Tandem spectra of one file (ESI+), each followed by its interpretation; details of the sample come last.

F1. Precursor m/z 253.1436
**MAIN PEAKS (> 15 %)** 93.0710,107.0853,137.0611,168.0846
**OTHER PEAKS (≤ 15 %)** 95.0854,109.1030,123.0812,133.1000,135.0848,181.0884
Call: Tentative composition C12H22NaO4+. The call may need more than this one scan. Observed at 4.0 min.
Annotated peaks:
  93.0710 C7H9+ (loss of C5H13NaO4)
  95.0854 C7H11+ (loss of C5H11NaO4)
  109.1030 C8H13+ (loss of C4H9NaO4)
  123.0812 C8H11O+ (loss of C4H11NaO3)
  137.0611 C8H9O2+ (loss of C4H13NaO2)

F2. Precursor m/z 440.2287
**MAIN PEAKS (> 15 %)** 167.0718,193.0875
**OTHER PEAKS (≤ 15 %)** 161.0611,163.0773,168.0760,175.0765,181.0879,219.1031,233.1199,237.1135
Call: [M+NH4]+ of C22H30O8; best candidate, uncertain: 5,5'-Dimethoxysecoisolariciresinol, COc1cc(CC(CO)C(CO)Cc2cc(OC)c(O)c(OC)c2)cc(OC)c1O. Likely class: Dibenzylbutane lignans. Observed at 4.1 min.
Structure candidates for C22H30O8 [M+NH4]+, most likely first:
  5,5'-Dimethoxysecoisolariciresinol, COc1cc(CC(CO)C(CO)Cc2cc(OC)c(O)c(OC)c2)cc(OC)c1O: 0.53
  something else: 0.47
Annotated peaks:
  161.0611 C10H9O2+
  163.0773 C10H11O2+
  167.0718 C9H11O3+
  181.0879 C10H13O3+
  193.0875 C11H13O3+
  233.1199 C14H17O3+

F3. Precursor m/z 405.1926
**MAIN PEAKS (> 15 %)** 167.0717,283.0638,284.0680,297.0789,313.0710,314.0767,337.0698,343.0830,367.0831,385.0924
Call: Likely formula C22H28O7 ([M+H]+, ion C22H29O7+). Much of the strong signal is not assigned to this ion. Observed at 4.1 min.

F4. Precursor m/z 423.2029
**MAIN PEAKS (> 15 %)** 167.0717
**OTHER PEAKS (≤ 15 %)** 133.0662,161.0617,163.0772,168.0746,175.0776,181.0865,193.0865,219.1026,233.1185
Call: [M+H]+ of C22H30O8; best candidate, uncertain: 5,5'-Dimethoxysecoisolariciresinol, COc1cc(CC(CO)C(CO)Cc2cc(OC)c(O)c(OC)c2)cc(OC)c1O. Likely class: Dibenzylbutane lignans. Observed at 4.1 min.
Structure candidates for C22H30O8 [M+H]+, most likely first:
  5,5'-Dimethoxysecoisolariciresinol, COc1cc(CC(CO)C(CO)Cc2cc(OC)c(O)c(OC)c2)cc(OC)c1O: 0.54
  COc1cc(CC(O)C(O)CC(O)CCc2cc(OC)c(O)c(OC)c2)ccc1O: 0.04
  something else: 0.42
Annotated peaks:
  133.0662 C9H9O+
  161.0617 C10H9O2+
  163.0772 C10H11O2+
  167.0717 C9H11O3+
  175.0776 C11H11O2+
  181.0865 C10H13O3+
  193.0865 C11H13O3+
  219.1026 C13H15O3+

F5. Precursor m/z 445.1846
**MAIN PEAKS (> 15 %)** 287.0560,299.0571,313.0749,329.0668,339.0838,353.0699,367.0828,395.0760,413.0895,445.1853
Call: Composition C22H30NaO8+; not identified further. Another ion of the same compound would help confirm this. Observed at 4.1 min.

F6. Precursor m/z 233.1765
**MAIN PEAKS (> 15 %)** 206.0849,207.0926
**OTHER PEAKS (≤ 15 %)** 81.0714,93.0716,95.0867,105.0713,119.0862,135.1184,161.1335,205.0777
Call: Tentative composition C12H25O4+. Much of the strong signal is not assigned to this ion. Observed at 4.2 min.

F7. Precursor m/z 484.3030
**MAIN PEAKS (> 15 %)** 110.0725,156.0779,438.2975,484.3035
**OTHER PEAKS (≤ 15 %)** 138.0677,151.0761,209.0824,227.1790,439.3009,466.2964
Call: Neutral losses: H2O to 466.2964, CH2O2 to 438.2975. Candidate ion formulas, none certain: C24H42N3O7+ (score 0.28, explains 79%). Observed at 4.3 min.

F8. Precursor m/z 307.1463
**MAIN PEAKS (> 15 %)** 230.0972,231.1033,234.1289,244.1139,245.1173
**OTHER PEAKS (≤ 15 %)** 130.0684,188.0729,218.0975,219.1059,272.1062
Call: [M+H]+ of C19H18N2O2; best candidate, uncertain: O=C(O)C1Cc2c([nH]c3ccccc23)C(Cc2ccccc2)N1. Observed at 4.3 min.
Structure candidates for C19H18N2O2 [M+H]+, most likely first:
  O=C(O)C1Cc2c([nH]c3ccccc23)C(Cc2ccccc2)N1: 0.65
  something else: 0.35
Annotated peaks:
  188.0729 C11H10NO2+ (loss of C8H9N)
  218.0975 C16H12N+ (loss of C3H7NO2)
  230.0972 C17H12N+ (loss of C2H7NO2)
  234.1289 C17H16N+ (loss of C2H3NO2)
  244.1139 C18H14N+ (loss of CH5NO2)

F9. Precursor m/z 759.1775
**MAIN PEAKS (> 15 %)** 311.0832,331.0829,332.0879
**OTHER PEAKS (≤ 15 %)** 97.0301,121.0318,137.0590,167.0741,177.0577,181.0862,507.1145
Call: Small ions: 97.0301 C5H5O2+. Candidate ion formulas, none certain: C39H35O14S+ (score 0.11, explains 93%). Observed at 4.4 min.

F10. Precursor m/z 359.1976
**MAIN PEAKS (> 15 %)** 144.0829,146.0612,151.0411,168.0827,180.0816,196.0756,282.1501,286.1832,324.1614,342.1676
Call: Likely formula C20H26N2O4 ([M+H]+, ion C20H27N2O4+). Observed at 4.4 min.
Structure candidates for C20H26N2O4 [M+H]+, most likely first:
  O=C(O)CCCCCCCC1NC(C(=O)O)Cc2c1[nH]c1ccccc21 (in silico): 0.15
  something else: 0.85
Annotated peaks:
  144.0829 C10H10N+
  146.0612 C9H8NO+
  151.0411 C8H7O3+
  168.0827 C12H10N+ (loss of C8H17NO4)
  180.0816 C13H10N+ (loss of C7H17NO4)
  282.1501 C18H20NO2+ (loss of C2H7NO2)
  286.1832 C18H24NO2+ (loss of C2H3NO2)
  324.1614 C20H22NO3+ (loss of H2O + NH3)

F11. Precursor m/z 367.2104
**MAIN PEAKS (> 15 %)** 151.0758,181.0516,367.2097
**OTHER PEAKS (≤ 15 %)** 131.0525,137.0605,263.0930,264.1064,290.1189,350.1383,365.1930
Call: No annotation. Observed at 4.4 min.

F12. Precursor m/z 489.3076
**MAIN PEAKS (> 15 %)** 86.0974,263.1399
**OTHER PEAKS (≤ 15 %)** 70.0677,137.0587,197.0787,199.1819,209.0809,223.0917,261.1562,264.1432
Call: Tentative composition C26H41N4O5+. Observed at 4.4 min.
Annotated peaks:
  86.0974 C5H12N+
  199.1819 C11H23N2O+
  261.1562 C10H21N4O4+
  263.1399 C14H19N2O3+

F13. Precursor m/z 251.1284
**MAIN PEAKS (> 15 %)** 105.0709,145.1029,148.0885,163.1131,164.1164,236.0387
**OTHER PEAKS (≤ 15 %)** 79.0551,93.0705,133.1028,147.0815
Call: Tentative composition C14H19O4+. Observed at 4.5 min.
Annotated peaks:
  79.0551 C6H7+ (loss of C8H12O4)
  93.0705 C7H9+ (loss of C7H10O4)
  105.0709 C8H9+ (loss of C6H10O4)
  133.1028 C10H13+ (loss of C4H6O4)
  145.1029 C11H13+ (loss of C3H6O4)
  147.0815 C10H11O+ (loss of C4H8O3)
  163.1131 C11H15O+ (loss of C3H4O3)

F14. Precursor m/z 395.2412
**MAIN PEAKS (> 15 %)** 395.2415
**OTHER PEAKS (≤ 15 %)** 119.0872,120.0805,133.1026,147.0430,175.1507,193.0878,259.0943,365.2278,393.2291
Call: Small ions: 133.1026 C10H13+, 119.0872 C9H11+. Observed at 4.5 min.

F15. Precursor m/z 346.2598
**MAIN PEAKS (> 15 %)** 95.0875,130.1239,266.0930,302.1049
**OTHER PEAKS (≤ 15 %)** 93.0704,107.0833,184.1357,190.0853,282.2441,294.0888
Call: Likely formula C18H35NO5 ([M+H]+, ion C18H36NO5+). This scan alone may not settle the call. Observed at 4.5 min.
Annotated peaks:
  93.0704 C7H9+
  95.0875 C7H11+
  130.1239 C7H16NO+
  184.1357 C10H18NO2+ (loss of C8H18O3)
  282.2441 C17H32NO2+ (loss of CH2O2 + H2O)

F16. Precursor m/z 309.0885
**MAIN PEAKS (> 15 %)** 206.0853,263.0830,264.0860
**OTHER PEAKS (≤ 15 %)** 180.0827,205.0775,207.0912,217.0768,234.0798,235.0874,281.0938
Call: Likely Flazin, O=C(O)c1cc2c([nH]c3ccccc32)c(-c2ccc(CO)o2)n1 (C17H12N2O4, [M+H]+). Likely class: Harmala alkaloids. Observed at 4.6 min.
Structure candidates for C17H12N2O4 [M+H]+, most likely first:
  Flazin, O=C(O)c1cc2c([nH]c3ccccc32)c(-c2ccc(CO)o2)n1: 0.81
  something else: 0.19
Annotated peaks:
  205.0775 C14H9N2+ (loss of C3H4O4)
  217.0768 C15H9N2+ (loss of C2H4O4)
  235.0874 C15H11N2O+ (loss of C2H2O3)
  263.0830 C16H11N2O2+ (loss of CH2O2)
  281.0938 C16H13N2O3+ (loss of CO)

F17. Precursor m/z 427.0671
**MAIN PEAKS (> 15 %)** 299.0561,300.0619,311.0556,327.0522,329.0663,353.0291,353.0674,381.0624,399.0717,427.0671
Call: Likely formula C21H14O10 ([M+H]+, ion C21H15O10+). Observed at 4.6 min.
Structure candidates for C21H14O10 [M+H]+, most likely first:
  O=c1cc(CO)oc(-c2c(O)cc3oc(-c4ccc(O)c(O)c4)cc(=O)c3c2O)c1O (in silico): 0.09
  O=c1cc(CO)oc(-c2c(O)cc(O)c3c(=O)cc(-c4ccc(O)c(O)c4)oc23)c1O (in silico): 0.03
  something else: 0.88
Annotated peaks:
  299.0561 C16H11O6+ (loss of C5H4O4)
  311.0556 C17H11O6+ (loss of C4H4O4)
  327.0522 C17H11O7+ (loss of C4H4O3)
  329.0663 C17H13O7+ (loss of C4H2O3)
  353.0674 C19H13O7+ (loss of C2H2O3)
  381.0624 C20H13O8+ (loss of CH2O2)
  399.0717 C20H15O9+ (loss of CO)
  427.0671 C21H15O10+ (precursor)

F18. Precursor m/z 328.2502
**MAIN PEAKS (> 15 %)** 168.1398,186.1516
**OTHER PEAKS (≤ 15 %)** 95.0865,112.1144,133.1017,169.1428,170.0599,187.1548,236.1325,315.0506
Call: Tentative composition C18H34NO4+. Observed at 4.6 min.
Annotated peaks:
  95.0865 C7H11+
  112.1144 C7H14N+
  133.1017 C10H13+ (loss of C8H21NO4)
  168.1398 C10H18NO+ (loss of C8H16O3)
  186.1516 C10H20NO2+ (loss of C8H14O2)

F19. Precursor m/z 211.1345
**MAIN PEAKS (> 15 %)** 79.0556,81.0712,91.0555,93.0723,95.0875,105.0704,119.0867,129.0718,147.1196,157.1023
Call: Likely formula C12H18O3 ([M+H]+, ion C12H19O3+). Observed at 4.8 min.
Structure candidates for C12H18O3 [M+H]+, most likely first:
  Jasmonic acid, CCC=CCC1C(=O)CCC1CC(=O)O: 0.16
  something else: 0.84
Annotated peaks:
  79.0556 C6H7+ (loss of C6H12O3)
  81.0712 C6H9+ (loss of C6H10O3)
  91.0555 C7H7+ (loss of C5H12O3)
  95.0875 C7H11+ (loss of C5H8O3)
  105.0704 C8H9+ (loss of C4H10O3)
  119.0867 C9H11+ (loss of C3H8O3)
  129.0718 C10H9+ (loss of C2H10O3)
  147.1196 C11H15+ (loss of CH2O2 + H2O)
  157.1023 C12H13+ (loss of 3 H2O)

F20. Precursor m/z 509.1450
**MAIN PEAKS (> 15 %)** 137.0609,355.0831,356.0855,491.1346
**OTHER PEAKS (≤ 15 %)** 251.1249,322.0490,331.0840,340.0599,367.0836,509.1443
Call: Likely formula C27H24O10 ([M+H]+, ion C27H25O10+). Observed at 4.8 min.
Structure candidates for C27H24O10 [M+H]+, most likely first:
  COc1cc(C2c3c(cc(OC)c(O)c3OC)-c3oc4cc(O)cc(O)c4c(=O)c3C2CO)ccc1O: 0.14
  something else: 0.86
Annotated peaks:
  137.0609 C8H9O2+
  331.0840 C17H15O7+ (loss of C10H10O3)
  355.0831 C19H15O7+ (loss of C8H10O3)
  367.0836 C20H15O7+ (loss of C7H10O3)
  491.1346 C27H23O9+ (loss of H2O)
  509.1443 C27H25O10+ (precursor)

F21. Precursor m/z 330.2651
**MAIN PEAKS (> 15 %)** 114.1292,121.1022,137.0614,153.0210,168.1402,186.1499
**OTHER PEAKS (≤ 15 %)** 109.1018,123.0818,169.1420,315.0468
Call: Tentative composition C18H36NO4+. Observed at 4.8 min.
Annotated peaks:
  109.1018 C8H13+
  114.1292 C7H16N+
  121.1022 C9H13+
  123.0818 C8H11O+
  137.0614 C8H9O2+ (loss of C10H27NO2)
  168.1402 C10H18NO+ (loss of C8H18O3)
  186.1499 C10H20NO2+ (loss of C8H16O2)

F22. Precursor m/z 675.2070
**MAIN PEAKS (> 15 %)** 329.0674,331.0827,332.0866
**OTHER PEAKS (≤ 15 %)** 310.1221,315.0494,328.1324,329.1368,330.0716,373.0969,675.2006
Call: Candidate ion formulas, none certain: C29H40O16P+ (score 0.12, explains 100%). Observed at 4.8 min.

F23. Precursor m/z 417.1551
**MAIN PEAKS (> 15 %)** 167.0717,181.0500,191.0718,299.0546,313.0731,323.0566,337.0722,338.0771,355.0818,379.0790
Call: Not annotated. Observed at 4.8 min.

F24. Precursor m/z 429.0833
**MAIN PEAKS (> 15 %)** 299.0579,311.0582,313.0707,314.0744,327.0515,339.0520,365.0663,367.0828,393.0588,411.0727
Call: Neutral losses: H2O to 411.0727, CH2O2 + H2O to 365.0663. Candidate ion formulas, none certain: C23H11F2N4O3+ (score 0.27, explains 93%). Observed at 4.9 min.

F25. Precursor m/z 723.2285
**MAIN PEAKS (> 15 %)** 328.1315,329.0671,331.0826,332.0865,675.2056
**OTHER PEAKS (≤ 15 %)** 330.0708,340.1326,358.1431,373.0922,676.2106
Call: Candidate ion formulas, none certain: C44H35O10+ (score 0.21, explains 95%). Observed at 4.9 min.

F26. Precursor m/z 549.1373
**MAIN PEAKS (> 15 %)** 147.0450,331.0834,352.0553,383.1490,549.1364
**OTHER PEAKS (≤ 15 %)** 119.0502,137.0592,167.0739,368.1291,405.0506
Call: Candidate ion formulas, none certain: C16H31N4O13P2+ (score 0.14, explains 100%). Observed at 5.1 min.

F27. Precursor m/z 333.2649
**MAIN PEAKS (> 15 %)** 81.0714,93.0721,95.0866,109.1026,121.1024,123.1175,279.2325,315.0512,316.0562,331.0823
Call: Likely formula C18H36O5 ([M+H]+, ion C18H37O5+). Likely class: Fatty Acyls. Observed at 5.3 min.
Annotated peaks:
  81.0714 C6H9+
  93.0721 C7H9+
  95.0866 C7H11+
  109.1026 C8H13+
  121.1024 C9H13+
  123.1175 C9H15+
  279.2325 C18H31O2+ (loss of 3 H2O)

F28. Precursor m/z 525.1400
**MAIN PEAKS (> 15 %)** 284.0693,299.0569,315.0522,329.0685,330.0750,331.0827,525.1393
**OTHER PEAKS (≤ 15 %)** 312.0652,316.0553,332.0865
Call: Likely formula C27H24O11 ([M+H]+, ion C27H25O11+). Observed at 5.3 min.
Structure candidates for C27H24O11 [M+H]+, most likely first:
  COc1cc(C(=O)C(CO)Oc2c(OC)cc(-c3cc(=O)c4c(O)cc(O)cc4o3)cc2OC)ccc1O (in silico): 0.20
  something else: 0.80
Annotated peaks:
  299.0569 C16H11O6+
  315.0522 C16H11O7+
  329.0685 C17H13O7+ (loss of C10H12O4)
  331.0827 C17H15O7+ (loss of C10H10O4)
  525.1393 C27H25O11+ (precursor)

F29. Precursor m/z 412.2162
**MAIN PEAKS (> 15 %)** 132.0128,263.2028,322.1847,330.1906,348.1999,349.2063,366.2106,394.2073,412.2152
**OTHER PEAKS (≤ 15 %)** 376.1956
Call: Tentative composition C21H34NO5S+. Observed at 5.3 min.
Annotated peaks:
  132.0128 C4H6NO2S+
  263.2028 C17H27O2+ (loss of C4H7NO3S)
  330.1906 C20H28NOS+ (loss of CH6O4)
  366.2106 C20H32NO3S+ (loss of CH2O2)
  376.1956 C21H30NO3S+ (loss of 2 H2O)
  394.2073 C21H32NO4S+ (loss of H2O)
  412.2152 C21H34NO5S+ (precursor)

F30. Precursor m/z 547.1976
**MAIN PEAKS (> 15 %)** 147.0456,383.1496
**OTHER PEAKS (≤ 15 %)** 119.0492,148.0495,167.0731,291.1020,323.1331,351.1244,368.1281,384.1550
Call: Likely formula C31H30O9 ([M+H]+, ion C31H31O9+). Observed at 5.5 min.
Annotated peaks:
  119.0492 C8H7O+
  147.0456 C9H7O2+
  167.0731 C9H11O3+
  291.1020 C19H15O3+
  323.1331 C20H19O4+
  351.1244 C21H19O5+ (loss of C10H12O4)

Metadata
Species: Zea mays
Acquired on: maXis
Preparation in this study: Foodomics extraction protocol for silage samples; LC-MS on a maXis QTOF instrument.
Material: corn silage
Treatment: after ensiling
Project: Corn silage samples 2017-2018
